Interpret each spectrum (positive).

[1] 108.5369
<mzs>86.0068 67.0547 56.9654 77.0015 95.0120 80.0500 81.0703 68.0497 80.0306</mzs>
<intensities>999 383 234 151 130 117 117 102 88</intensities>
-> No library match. Formula: undetermined. RT 368 s.

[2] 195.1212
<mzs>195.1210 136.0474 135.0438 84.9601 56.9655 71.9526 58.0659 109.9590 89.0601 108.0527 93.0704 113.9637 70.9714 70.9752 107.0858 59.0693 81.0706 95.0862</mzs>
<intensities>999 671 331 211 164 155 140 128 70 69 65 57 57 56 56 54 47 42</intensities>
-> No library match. Formula: undetermined. Losses from the precursor: C3H9N to 136.0474. Small ions: 107.0858 C8H11+, 95.0862 C7H11+, 93.0704 C7H9+, 89.0601 C4H9O2+, 81.0706 C6H9+, 58.0659 C3H8N+. RT 275 s.

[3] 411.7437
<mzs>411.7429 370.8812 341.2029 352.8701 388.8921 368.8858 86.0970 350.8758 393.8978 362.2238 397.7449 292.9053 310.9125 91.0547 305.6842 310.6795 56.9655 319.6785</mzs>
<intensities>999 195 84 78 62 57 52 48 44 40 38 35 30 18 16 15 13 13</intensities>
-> Reads as inorganic or metal-containing ion. RT 395 s.

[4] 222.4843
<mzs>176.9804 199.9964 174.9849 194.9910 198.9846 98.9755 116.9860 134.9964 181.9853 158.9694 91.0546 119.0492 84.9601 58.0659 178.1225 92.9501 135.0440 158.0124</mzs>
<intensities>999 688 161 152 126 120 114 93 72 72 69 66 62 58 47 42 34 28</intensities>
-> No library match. Formula: undetermined. RT 56 s.

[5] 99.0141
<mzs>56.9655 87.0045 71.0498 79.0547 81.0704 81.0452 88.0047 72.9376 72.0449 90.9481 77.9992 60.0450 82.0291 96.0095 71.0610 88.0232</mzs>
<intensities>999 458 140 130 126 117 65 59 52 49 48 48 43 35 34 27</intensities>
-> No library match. Formula: undetermined. RT 161 s.

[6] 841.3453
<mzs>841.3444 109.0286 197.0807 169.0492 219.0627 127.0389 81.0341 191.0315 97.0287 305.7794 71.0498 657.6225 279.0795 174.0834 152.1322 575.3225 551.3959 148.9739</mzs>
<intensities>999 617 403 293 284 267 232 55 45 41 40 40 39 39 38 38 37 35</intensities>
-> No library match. Formula: undetermined. Small ions: 81.0341 C5H5O+, 71.0498 C4H7O+. RT 464 s.

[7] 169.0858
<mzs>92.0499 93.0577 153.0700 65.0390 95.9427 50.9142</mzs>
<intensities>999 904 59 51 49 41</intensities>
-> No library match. Formula: undetermined. Small ions: 92.0499 C6H6N+, 65.0390 C5H5+. RT 3 s.

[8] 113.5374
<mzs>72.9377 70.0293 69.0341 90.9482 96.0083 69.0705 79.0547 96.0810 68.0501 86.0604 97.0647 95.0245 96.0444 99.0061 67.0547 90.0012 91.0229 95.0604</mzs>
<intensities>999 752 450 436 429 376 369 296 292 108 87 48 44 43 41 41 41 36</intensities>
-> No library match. Formula: undetermined. RT 220 s.

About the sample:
Mass spectrometer: Q Exactive Plus
Preparation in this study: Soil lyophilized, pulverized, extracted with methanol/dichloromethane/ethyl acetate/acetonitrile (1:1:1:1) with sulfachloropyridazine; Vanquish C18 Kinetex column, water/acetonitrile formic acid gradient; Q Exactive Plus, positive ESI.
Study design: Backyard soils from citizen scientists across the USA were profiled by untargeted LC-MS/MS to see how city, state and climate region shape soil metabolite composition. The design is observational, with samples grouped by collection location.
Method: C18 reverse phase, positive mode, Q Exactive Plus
Setting: city: Hummelstown
State: PA
Material: backyard soil
Extract: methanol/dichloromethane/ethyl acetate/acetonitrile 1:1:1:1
Dataset: Universtiy of Oklahoma USA soils 2019
Keywords: soil, citizen science
